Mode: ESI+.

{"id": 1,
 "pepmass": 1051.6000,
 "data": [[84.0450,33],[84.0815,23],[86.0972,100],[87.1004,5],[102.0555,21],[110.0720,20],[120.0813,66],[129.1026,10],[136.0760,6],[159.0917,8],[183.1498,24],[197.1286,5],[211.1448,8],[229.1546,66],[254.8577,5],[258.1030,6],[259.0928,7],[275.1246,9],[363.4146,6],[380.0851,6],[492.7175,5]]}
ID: Small ions: 120.0813 C8H10N+, 102.0555 C4H8NO2+, 86.0972 C5H12N+, 84.0815 C5H10N+, 84.0450 C4H6NO+. Commonly read as 120.0813 (phenylalanine immonium), 86.0972 (leucine or isoleucine immonium), 84.0815 (lysine or pipecolate immonium), though other structures fit. Retention time: 9.9 min.

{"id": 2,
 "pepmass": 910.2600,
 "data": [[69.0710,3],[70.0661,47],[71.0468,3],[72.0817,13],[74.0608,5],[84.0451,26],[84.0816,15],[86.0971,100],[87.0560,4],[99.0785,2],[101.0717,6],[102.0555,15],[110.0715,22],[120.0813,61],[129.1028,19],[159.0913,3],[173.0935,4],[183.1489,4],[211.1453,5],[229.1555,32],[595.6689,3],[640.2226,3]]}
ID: Small ions: 120.0813 C8H10N+, 102.0555 C4H8NO2+, 101.0717 C4H9N2O+, 86.0971 C5H12N+, 84.0816 C5H10N+, 84.0451 C4H6NO+, 72.0817 C4H10N+, 70.0661 C4H8N+. Commonly read as 120.0813 (phenylalanine immonium), 86.0971 (leucine or isoleucine immonium), 84.0816 (lysine or pipecolate immonium), though other structures fit. Retention time: 9.9 min.

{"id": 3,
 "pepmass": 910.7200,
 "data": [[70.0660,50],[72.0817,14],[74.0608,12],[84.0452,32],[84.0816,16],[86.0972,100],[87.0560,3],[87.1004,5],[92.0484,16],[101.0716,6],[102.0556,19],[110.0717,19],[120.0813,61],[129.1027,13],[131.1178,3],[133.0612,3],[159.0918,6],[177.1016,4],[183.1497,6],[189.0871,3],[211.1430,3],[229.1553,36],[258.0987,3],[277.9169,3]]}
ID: Small ions: 120.0813 C8H10N+, 102.0556 C4H8NO2+, 101.0716 C4H9N2O+, 86.0972 C5H12N+, 84.0816 C5H10N+, 84.0452 C4H6NO+, 74.0608 C3H8NO+, 72.0817 C4H10N+, 70.0660 C4H8N+. Commonly read as 120.0813 (phenylalanine immonium), 86.0972 (leucine or isoleucine immonium), 84.0816 (lysine or pipecolate immonium), though other structures fit. Retention time: 10.0 min.

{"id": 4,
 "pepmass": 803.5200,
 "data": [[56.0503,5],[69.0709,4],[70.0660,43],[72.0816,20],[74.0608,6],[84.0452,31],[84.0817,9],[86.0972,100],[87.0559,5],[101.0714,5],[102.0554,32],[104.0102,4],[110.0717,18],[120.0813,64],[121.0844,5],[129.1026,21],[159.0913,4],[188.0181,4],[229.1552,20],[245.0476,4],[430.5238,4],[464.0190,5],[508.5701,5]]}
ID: Small ions: 120.0813 C8H10N+, 102.0554 C4H8NO2+, 101.0714 C4H9N2O+, 86.0972 C5H12N+, 84.0817 C5H10N+, 84.0452 C4H6NO+, 74.0608 C3H8NO+, 72.0816 C4H10N+, 70.0660 C4H8N+. Commonly read as 120.0813 (phenylalanine immonium), 86.0972 (leucine or isoleucine immonium), 84.0452 (glutamate or glutamine fragment), though other structures fit. Retention time: 9.8 min.

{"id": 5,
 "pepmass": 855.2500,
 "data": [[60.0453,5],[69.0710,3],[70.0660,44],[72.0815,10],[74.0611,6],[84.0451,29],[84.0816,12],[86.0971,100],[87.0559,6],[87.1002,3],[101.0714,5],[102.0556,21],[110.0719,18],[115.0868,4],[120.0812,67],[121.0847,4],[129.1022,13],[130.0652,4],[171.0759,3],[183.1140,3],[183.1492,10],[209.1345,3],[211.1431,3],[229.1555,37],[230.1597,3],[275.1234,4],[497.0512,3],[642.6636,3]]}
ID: Small ions: 120.0812 C8H10N+, 102.0556 C4H8NO2+, 101.0714 C4H9N2O+, 87.0559 C3H7N2O+, 86.0971 C5H12N+, 84.0816 C5H10N+, 84.0451 C4H6NO+, 74.0611 C3H8NO+, 72.0815 C4H10N+, 70.0660 C4H8N+. Commonly read as 120.0812 (phenylalanine immonium), 86.0971 (leucine or isoleucine immonium), 84.0451 (glutamate or glutamine fragment), though other structures fit. Retention time: 9.9 min.

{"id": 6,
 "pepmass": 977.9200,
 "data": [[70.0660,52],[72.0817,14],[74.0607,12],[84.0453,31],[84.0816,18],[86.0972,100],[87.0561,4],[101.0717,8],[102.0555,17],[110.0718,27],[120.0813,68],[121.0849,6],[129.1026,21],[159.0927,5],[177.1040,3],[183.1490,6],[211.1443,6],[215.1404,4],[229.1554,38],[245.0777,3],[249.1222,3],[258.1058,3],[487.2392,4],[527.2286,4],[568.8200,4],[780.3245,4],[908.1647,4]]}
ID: Small ions: 120.0813 C8H10N+, 102.0555 C4H8NO2+, 101.0717 C4H9N2O+, 86.0972 C5H12N+, 84.0816 C5H10N+, 84.0453 C4H6NO+, 74.0607 C3H8NO+, 72.0817 C4H10N+, 70.0660 C4H8N+. Commonly read as 120.0813 (phenylalanine immonium), 86.0972 (leucine or isoleucine immonium), 84.0816 (lysine or pipecolate immonium), though other structures fit. Retention time: 9.9 min.

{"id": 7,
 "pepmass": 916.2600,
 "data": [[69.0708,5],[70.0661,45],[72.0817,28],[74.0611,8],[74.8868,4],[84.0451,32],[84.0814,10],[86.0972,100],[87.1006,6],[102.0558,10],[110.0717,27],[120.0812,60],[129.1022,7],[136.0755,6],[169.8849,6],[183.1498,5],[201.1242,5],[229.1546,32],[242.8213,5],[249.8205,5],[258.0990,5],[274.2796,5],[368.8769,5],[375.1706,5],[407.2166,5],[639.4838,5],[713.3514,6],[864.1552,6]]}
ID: Small ions: 120.0812 C8H10N+, 102.0558 C4H8NO2+, 86.0972 C5H12N+, 84.0814 C5H10N+, 84.0451 C4H6NO+, 74.0611 C3H8NO+, 72.0817 C4H10N+, 70.0661 C4H8N+. Commonly read as 120.0812 (phenylalanine immonium), 86.0972 (leucine or isoleucine immonium), 84.0451 (glutamate or glutamine fragment), though other structures fit. Retention time: 9.9 min.

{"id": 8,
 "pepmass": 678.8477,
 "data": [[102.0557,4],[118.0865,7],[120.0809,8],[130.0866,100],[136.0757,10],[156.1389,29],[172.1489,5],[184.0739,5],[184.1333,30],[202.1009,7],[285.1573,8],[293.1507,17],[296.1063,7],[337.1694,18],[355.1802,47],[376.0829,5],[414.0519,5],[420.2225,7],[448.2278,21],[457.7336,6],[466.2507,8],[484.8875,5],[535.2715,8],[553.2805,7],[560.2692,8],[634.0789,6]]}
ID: Small ions: 120.0809 C8H10N+, 118.0865 C5H12NO2+. Retention time: 9.8 min.

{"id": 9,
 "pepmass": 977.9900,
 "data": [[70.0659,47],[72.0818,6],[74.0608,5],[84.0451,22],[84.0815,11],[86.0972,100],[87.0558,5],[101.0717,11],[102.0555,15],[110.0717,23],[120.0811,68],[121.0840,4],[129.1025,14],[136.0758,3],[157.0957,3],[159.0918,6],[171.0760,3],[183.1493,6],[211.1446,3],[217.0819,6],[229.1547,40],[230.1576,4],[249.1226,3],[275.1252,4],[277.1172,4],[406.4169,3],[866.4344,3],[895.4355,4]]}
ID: Small ions: 120.0811 C8H10N+, 102.0555 C4H8NO2+, 101.0717 C4H9N2O+, 87.0558 C3H7N2O+, 86.0972 C5H12N+, 84.0815 C5H10N+, 84.0451 C4H6NO+, 74.0608 C3H8NO+, 72.0818 C4H10N+, 70.0659 C4H8N+. Commonly read as 120.0811 (phenylalanine immonium), 86.0972 (leucine or isoleucine immonium), 84.0451 (glutamate or glutamine fragment), though other structures fit. Retention time: 9.8 min.

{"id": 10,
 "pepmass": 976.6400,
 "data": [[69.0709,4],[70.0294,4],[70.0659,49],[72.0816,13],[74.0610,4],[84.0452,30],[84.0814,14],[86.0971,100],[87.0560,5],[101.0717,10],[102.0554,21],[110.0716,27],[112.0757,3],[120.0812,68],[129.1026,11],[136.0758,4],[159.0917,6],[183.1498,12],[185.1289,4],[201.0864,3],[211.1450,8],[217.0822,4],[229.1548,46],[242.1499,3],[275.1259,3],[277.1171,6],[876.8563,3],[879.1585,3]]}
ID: Small ions: 120.0812 C8H10N+, 102.0554 C4H8NO2+, 101.0717 C4H9N2O+, 87.0560 C3H7N2O+, 86.0971 C5H12N+, 84.0814 C5H10N+, 84.0452 C4H6NO+, 72.0816 C4H10N+, 70.0659 C4H8N+. Commonly read as 120.0812 (phenylalanine immonium), 86.0971 (leucine or isoleucine immonium), 84.0452 (glutamate or glutamine fragment), though other structures fit. Retention time: 9.8 min.

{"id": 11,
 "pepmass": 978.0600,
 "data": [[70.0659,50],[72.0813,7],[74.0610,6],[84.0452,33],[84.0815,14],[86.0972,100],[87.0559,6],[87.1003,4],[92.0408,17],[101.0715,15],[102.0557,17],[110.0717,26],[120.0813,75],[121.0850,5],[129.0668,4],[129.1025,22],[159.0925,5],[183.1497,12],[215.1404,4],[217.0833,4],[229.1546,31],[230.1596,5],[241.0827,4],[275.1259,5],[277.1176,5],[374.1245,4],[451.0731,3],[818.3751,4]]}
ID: Small ions: 159.0925 C10H11N2+, 120.0813 C8H10N+, 102.0557 C4H8NO2+, 101.0715 C4H9N2O+, 87.0559 C3H7N2O+, 86.0972 C5H12N+, 84.0815 C5H10N+, 84.0452 C4H6NO+, 74.0610 C3H8NO+, 72.0813 C4H10N+, 70.0659 C4H8N+. Commonly read as 120.0813 (phenylalanine immonium), 86.0972 (leucine or isoleucine immonium), 84.0452 (glutamate or glutamine fragment), though other structures fit. Retention time: 10.0 min.

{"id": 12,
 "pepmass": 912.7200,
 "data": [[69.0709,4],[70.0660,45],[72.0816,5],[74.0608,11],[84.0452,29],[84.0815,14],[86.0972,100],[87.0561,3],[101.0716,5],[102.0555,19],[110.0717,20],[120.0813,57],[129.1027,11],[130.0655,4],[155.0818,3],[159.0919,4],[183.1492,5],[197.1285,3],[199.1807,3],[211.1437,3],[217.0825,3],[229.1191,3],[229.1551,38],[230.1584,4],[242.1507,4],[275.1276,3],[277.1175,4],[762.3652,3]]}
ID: Small ions: 120.0813 C8H10N+, 102.0555 C4H8NO2+, 86.0972 C5H12N+, 84.0815 C5H10N+, 84.0452 C4H6NO+, 74.0608 C3H8NO+, 70.0660 C4H8N+. Commonly read as 120.0813 (phenylalanine immonium), 86.0972 (leucine or isoleucine immonium), 84.0452 (glutamate or glutamine fragment), though other structures fit. Retention time: 9.8 min.

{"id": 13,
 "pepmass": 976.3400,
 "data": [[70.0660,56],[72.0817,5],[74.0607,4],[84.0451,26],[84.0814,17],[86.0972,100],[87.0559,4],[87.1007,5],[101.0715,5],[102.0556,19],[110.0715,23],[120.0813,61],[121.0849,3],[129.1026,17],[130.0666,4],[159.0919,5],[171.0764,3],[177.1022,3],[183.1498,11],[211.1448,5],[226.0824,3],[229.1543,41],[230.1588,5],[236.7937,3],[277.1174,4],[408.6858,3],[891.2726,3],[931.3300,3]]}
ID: Small ions: 159.0919 C10H11N2+, 120.0813 C8H10N+, 102.0556 C4H8NO2+, 86.0972 C5H12N+, 84.0814 C5H10N+, 84.0451 C4H6NO+, 70.0660 C4H8N+. Commonly read as 120.0813 (phenylalanine immonium), 86.0972 (leucine or isoleucine immonium), 84.0814 (lysine or pipecolate immonium), though other structures fit. Retention time: 9.8 min.

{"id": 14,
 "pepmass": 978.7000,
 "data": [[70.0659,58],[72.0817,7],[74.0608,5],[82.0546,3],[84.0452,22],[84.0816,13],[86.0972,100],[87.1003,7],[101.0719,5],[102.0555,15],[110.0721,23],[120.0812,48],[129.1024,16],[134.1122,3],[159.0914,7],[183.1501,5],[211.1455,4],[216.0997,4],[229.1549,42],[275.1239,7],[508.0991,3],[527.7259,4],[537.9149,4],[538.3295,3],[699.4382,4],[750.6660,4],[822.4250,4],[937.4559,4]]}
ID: Small ions: 120.0812 C8H10N+, 102.0555 C4H8NO2+, 86.0972 C5H12N+, 84.0816 C5H10N+, 84.0452 C4H6NO+, 74.0608 C3H8NO+, 72.0817 C4H10N+, 70.0659 C4H8N+. Commonly read as 120.0812 (phenylalanine immonium), 86.0972 (leucine or isoleucine immonium), 84.0452 (glutamate or glutamine fragment), though other structures fit. Retention time: 9.9 min.

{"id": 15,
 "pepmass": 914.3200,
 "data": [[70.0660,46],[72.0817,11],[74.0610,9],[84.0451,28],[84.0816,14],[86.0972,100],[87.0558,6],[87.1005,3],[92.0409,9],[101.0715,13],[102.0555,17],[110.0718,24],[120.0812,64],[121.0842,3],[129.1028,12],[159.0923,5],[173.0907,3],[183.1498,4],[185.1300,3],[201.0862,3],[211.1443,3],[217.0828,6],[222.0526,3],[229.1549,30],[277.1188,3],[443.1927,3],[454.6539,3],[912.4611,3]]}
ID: Small ions: 159.0923 C10H11N2+, 120.0812 C8H10N+, 102.0555 C4H8NO2+, 101.0715 C4H9N2O+, 87.0558 C3H7N2O+, 86.0972 C5H12N+, 84.0816 C5H10N+, 84.0451 C4H6NO+, 74.0610 C3H8NO+, 72.0817 C4H10N+, 70.0660 C4H8N+. Commonly read as 120.0812 (phenylalanine immonium), 86.0972 (leucine or isoleucine immonium), 84.0451 (glutamate or glutamine fragment), though other structures fit. Retention time: 9.8 min.

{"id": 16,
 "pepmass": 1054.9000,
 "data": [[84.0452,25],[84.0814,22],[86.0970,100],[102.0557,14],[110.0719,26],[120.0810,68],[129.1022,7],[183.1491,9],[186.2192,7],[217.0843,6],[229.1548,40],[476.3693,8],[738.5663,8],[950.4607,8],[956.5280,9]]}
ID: Small ions: 120.0810 C8H10N+, 102.0557 C4H8NO2+, 86.0970 C5H12N+, 84.0814 C5H10N+, 84.0452 C4H6NO+. Commonly read as 120.0810 (phenylalanine immonium), 86.0970 (leucine or isoleucine immonium), 84.0814 (lysine or pipecolate immonium), though other structures fit. Retention time: 9.9 min.

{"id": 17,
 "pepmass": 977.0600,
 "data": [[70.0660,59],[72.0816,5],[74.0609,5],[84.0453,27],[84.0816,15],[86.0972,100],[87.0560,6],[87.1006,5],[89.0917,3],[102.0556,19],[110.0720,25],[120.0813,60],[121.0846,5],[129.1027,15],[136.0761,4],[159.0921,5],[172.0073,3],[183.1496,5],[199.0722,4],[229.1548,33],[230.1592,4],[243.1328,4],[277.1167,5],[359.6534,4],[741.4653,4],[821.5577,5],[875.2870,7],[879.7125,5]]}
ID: Small ions: 120.0813 C8H10N+, 102.0556 C4H8NO2+, 87.0560 C3H7N2O+, 86.0972 C5H12N+, 84.0816 C5H10N+, 84.0453 C4H6NO+, 74.0609 C3H8NO+, 72.0816 C4H10N+, 70.0660 C4H8N+. Commonly read as 120.0813 (phenylalanine immonium), 86.0972 (leucine or isoleucine immonium), 84.0816 (lysine or pipecolate immonium), though other structures fit. Retention time: 10.0 min.

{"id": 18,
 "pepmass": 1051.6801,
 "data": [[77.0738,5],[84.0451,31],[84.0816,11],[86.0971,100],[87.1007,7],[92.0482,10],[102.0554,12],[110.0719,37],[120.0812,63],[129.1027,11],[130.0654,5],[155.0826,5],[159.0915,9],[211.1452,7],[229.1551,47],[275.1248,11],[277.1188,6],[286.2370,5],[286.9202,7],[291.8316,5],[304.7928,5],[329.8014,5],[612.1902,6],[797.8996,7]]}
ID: Small ions: 120.0812 C8H10N+, 102.0554 C4H8NO2+, 86.0971 C5H12N+, 84.0816 C5H10N+, 84.0451 C4H6NO+. Commonly read as 120.0812 (phenylalanine immonium), 86.0971 (leucine or isoleucine immonium), 84.0451 (glutamate or glutamine fragment), though other structures fit. Retention time: 9.9 min.

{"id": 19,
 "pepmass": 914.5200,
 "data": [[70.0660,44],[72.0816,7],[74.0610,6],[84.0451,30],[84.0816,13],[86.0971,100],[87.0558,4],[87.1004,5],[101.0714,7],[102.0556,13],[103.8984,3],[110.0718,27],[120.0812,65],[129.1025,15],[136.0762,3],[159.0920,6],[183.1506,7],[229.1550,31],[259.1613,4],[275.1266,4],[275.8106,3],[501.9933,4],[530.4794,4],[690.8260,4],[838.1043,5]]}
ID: Small ions: 159.0920 C10H11N2+, 120.0812 C8H10N+, 102.0556 C4H8NO2+, 101.0714 C4H9N2O+, 86.0971 C5H12N+, 84.0816 C5H10N+, 84.0451 C4H6NO+, 74.0610 C3H8NO+, 72.0816 C4H10N+, 70.0660 C4H8N+. Commonly read as 120.0812 (phenylalanine immonium), 86.0971 (leucine or isoleucine immonium), 84.0451 (glutamate or glutamine fragment), though other structures fit. Retention time: 9.9 min.

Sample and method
Species: Nostoc punctiforme
MS platform: Q Exactive
Preparation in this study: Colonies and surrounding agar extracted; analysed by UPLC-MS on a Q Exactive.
Strain: ATCC 29133 (PCC 73102)
Genotype: pks2 knockout
Extract: colony and surrounding agar
Study: Nostoc punctiforme ATCC 29133
Accession: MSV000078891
